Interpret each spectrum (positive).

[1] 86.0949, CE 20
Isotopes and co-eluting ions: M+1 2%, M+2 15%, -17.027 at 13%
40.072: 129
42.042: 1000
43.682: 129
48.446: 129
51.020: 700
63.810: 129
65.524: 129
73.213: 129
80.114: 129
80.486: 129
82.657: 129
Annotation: Ion formula C5H12N+; adduct and structure open. A better scan would help confirm this. Much of the strong signal is not assigned to this ion. Observed at 162 s.

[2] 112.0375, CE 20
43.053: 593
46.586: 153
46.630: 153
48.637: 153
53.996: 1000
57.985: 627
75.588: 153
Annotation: Ion formula C5H6NO2+; adduct and structure open. A better scan would help confirm this. Much of the strong signal is not assigned to this ion. Observed at 154 s.

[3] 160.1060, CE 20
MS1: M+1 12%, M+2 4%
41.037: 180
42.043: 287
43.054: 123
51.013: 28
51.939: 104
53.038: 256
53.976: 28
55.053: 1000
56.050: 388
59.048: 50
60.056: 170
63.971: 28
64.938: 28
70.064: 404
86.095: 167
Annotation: Likely formula C6H13N3O2 ([M+H]+, ion C6H14N3O2+). A better scan would help confirm this. Observed at 153 s.
Ranked candidates for C6H13N3O2 [M+H]+: delta-guanidinovaleric acid, N=C(N)NCCCCC(=O)O, p=0.26; not listed, p=0.74
Fragment ions: 41.037 C3H5+; 43.054 C3H7+; 53.038 C4H5+; 55.053 C4H7+; 56.050 C3H6N+; 59.048 C3H7O+; 70.064 C4H8N+ loss of C2H6N2O2; 86.095 C5H12N+ loss of CH2N2O2

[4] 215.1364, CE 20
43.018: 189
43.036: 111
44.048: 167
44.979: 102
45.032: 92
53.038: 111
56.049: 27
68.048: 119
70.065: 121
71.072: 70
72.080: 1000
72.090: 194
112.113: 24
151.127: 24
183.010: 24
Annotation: Likely formula C10H18N2O3 ([M+H]+, ion C10H19N2O3+). Likely class: Carboxylic acids and derivatives. A better scan would help confirm this. The spectrum may be mixed. Observed at 160 s.
Ranked candidates for C10H18N2O3 [M+H]+: CC(C(=O)N1CCCC1C(=O)O)N(C)C, p=0.11; not listed, p=0.89
Fragment ions: 43.018 C2H3O+; 44.048 C2H6N+; 45.032 C2H5O+; 53.038 C4H5+; 68.048 C4H6N+; 70.065 C4H8N+; 72.080 C4H10N+

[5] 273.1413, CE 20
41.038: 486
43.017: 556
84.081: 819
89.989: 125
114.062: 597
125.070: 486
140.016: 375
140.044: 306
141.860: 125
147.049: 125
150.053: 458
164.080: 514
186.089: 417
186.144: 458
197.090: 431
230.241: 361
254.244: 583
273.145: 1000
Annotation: Fragments with one fitting formula: 84.081 C5H10N+, 43.017 C2H3O+, 41.038 C3H5+. No formula scored well. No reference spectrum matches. Observed at 153 s.

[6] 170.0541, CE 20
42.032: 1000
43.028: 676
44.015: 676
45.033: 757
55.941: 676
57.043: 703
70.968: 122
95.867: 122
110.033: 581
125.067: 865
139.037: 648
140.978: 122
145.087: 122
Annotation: Losses from the precursor: C2H4O2 to 110.033. Fragments with one fitting formula: 110.033 C4H4N3O+, 57.043 C2H5N2+, 45.033 C2H5O+, 42.032 C2H4N+. No formula scored well. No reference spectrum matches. Observed at 157 s.

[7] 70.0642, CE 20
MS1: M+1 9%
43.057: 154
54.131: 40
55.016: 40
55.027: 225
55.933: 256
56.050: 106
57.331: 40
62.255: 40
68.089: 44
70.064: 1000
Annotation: Ion formula C4H8N+; adduct and structure open. A better scan would help confirm this. Observed at 155 s.

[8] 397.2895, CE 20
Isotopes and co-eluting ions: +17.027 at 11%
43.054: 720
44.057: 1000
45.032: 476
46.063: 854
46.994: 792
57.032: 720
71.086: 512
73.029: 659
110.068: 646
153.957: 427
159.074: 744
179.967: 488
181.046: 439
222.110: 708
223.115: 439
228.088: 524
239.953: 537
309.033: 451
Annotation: Fragments with one fitting formula: 73.029 C3H5O2+, 71.086 C5H11+, 57.032 C3H5O+, 46.063 C2H8N+, 45.032 C2H5O+, 43.054 C3H7+. No formula scored well. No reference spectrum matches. Observed at 160 s.

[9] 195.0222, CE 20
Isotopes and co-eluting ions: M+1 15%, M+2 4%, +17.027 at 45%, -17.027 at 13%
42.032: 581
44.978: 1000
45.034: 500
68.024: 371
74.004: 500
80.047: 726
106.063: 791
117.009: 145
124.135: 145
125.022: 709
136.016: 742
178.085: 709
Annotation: Fragments with one fitting formula: 42.032 C2H4N+. No formula scored well. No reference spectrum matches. Observed at 158 s.

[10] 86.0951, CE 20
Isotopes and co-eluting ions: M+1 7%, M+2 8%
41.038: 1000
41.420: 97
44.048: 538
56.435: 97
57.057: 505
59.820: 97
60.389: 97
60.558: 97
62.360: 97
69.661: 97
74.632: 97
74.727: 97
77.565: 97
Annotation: Ion formula C5H12N+; adduct and structure open. A better scan would help confirm this. Observed at 161 s.
Ranked candidates for C5H11N [M+H]+: 1-propylaziridine, CCCN1CC1, p=0.07; Cyclopentylamine, NC1CCCC1, p=0.03; not listed, p=0.90
Fragment ions: 41.038 C3H5+ loss of C2H7N; 44.048 C2H6N+ loss of C3H6

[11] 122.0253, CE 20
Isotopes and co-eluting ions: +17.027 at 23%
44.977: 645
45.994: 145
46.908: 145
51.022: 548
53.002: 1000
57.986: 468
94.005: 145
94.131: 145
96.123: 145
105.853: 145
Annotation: Ion formula C3H8NO2S+; adduct and structure open. A better scan would help confirm this. Observed at 162 s.
Fragment ions: 44.977 CHS+ loss of C2H7NO2; 53.002 C3HO+ loss of H7NOS

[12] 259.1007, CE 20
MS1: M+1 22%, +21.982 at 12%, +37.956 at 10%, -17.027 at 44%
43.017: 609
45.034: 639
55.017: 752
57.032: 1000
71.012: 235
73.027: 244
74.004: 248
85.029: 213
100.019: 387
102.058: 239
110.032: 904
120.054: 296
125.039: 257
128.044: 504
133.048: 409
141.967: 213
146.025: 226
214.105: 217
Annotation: [M+H]+ of C9H14N4O5; best candidate, uncertain: Acadesine, NC(=O)c1ncn(C2OC(CO)C(O)C2O)c1N. Observed at 163 s.
Ranked candidates for C9H14N4O5 [M+H]+: Acadesine, NC(=O)c1ncn(C2OC(CO)C(O)C2O)c1N, p=0.59; NC(=O)c1c(N)ncn1C1OC(CO)C(O)C1O, p=0.03; not listed, p=0.38
Fragment ions: 43.017 C2H3O+; 45.034 C2H5O+; 55.017 C3H3O+; 71.012 C3H3O2+; 73.027 C3H5O2+; 85.029 C4H5O2+; 120.054 C6H6N3+; 128.044 C4H6N3O2+

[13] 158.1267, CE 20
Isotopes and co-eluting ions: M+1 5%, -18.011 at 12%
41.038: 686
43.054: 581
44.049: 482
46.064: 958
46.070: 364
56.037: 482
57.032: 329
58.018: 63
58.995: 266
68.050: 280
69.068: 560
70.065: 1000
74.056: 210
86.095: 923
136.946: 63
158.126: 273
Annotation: Ion formula C7H16N3O+; adduct and structure open. A better scan would help confirm this. Observed at 163 s.
Fragment ions: 41.038 C3H5+; 43.054 C3H7+; 44.049 C2H6N+; 46.064 C2H8N+; 57.032 C3H5O+; 68.050 C4H6N+ loss of C3H10N2O; 69.068 C5H9+ loss of C2H7N3O; 70.065 C4H8N+ loss of C3H8N2O; 86.095 C5H12N+ loss of C2H4N2O

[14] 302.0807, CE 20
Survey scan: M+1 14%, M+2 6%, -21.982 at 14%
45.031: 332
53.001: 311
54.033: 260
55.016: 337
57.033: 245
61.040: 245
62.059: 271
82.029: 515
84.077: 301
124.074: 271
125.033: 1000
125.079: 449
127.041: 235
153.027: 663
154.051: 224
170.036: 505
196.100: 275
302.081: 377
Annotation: Fragments with one fitting formula: 82.029 C4H4NO+, 62.059 C2H8NO+, 57.033 C3H5O+, 55.016 C3H3O+, 54.033 C3H4N+. No formula scored well. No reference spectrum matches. Observed at 158 s.

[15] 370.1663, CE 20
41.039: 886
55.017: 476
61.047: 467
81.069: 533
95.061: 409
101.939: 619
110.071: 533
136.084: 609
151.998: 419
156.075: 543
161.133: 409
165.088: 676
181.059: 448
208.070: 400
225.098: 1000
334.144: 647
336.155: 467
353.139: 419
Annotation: Losses from the precursor: NH3 to 353.139, 2 H2O to 334.144. Fragments with one fitting formula: 95.061 C5H7N2+, 55.017 C3H3O+, 41.039 C3H5+. No formula scored well. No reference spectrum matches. Observed at 161 s.

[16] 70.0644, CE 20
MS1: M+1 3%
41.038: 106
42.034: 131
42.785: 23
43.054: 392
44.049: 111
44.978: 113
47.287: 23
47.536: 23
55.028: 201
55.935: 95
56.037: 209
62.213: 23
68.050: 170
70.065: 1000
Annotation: Ion formula C4H8N+; adduct and structure open. A better scan would help confirm this. Observed at 155 s.

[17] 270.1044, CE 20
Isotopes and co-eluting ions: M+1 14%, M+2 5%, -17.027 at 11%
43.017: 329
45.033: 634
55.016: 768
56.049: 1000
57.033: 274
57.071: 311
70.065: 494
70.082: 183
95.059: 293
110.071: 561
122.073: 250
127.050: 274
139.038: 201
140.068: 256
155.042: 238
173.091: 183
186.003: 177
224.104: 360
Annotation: Tentative composition C9H17N3NaO5+. This ion alone may not settle the call. Observed at 154 s.
Fragment ions: 43.017 C2H3O+; 45.033 C2H5O+; 55.016 CH4NaO+; 56.049 C3H6N+; 57.033 C3H5O+; 57.071 C4H9+; 70.065 C4H8N+; 110.071 C5H8N3+; 139.038 C7H7O3+; 155.042 C4H8N2NaO3+

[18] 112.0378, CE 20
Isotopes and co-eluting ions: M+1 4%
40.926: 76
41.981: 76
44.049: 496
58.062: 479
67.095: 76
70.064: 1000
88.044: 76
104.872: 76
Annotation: Ion formula C5H6NO2+; adduct and structure open. A better scan would help confirm this. Much of the strong signal is not assigned to this ion. Observed at 161 s.

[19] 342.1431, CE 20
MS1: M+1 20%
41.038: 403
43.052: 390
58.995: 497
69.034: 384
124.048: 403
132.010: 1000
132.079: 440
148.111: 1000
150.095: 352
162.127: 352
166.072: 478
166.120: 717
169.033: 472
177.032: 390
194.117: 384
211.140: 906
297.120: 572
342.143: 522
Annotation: Losses from the precursor: CH3NO to 297.120. Fragments with one fitting formula: 41.038 C3H5+. No formula scored well. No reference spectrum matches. Observed at 163 s.

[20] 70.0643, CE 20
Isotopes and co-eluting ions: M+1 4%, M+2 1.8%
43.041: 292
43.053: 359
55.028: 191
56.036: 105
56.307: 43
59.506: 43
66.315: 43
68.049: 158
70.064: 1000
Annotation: Likely formula C4H7N ([M+H]+, ion C4H8N+). A better scan would help confirm this. Observed at 154 s.
Ranked candidates for C4H7N [M+H]+: 1-Pyrroline, C1=NCCC1, p=0.14; Butyronitrile, CCCC#N, p=0.08; not listed, p=0.78
Fragment ions: 43.053 C3H7+ loss of HCN; 70.064 precursor

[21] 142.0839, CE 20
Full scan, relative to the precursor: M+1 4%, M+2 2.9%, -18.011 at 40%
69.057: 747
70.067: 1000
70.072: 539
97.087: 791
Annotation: Tentative composition C7H12NO2+. A better scan would help confirm this. Observed at 161 s.
Fragment ions: 70.067 C4H8N+ loss of C3H4O2

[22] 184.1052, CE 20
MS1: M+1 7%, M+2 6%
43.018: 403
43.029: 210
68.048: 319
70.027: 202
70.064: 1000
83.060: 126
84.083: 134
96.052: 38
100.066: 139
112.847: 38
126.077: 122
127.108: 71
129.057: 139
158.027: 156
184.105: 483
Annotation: Tentative composition C8H14N3O2+. This ion alone may not settle the call. Observed at 154 s.
Fragment ions: 43.018 C2H3O+; 68.048 C4H6N+; 70.027 C3H4NO+; 70.064 C4H8N+; 83.060 C4H7N2+

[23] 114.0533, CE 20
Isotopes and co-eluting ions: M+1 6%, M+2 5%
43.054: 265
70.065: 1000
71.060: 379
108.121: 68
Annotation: Tentative composition C5H8NO2+. Observed at 159 s.
Ranked candidates for C5H7NO2 [M+H]+: 3,4-Dihydro-2H-pyrrole-5-carboxylic acid, O=C(O)C1=NCCC1, p=0.14; not listed, p=0.86
Fragment ions: 43.054 C3H7+ loss of C2HNO2; 70.065 C4H8N+ loss of CO2

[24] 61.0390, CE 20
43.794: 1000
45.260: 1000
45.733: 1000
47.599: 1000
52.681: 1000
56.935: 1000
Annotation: Ion formula CH5N2O+; adduct and structure open. A better scan would help confirm this. Much of the strong signal is not assigned to this ion. Observed at 152 s.

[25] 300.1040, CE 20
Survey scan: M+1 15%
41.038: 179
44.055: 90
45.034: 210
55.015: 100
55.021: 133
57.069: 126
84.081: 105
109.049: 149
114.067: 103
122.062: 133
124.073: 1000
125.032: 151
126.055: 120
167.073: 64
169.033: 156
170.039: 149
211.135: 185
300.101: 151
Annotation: Tentative composition C13H18NO7+. A better scan would help confirm this. Much of the strong signal is not assigned to this ion. Observed at 160 s.

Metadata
Sample origin: Homo sapiens
Acquired on: Bruker TIMS tof MS
Preparation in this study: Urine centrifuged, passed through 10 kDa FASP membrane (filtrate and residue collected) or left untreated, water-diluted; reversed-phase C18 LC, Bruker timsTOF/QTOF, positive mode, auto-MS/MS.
Run details: extract: FASP filtrate; material: urine; factor: Metabolite peak Area; sample source: Urine
Dataset: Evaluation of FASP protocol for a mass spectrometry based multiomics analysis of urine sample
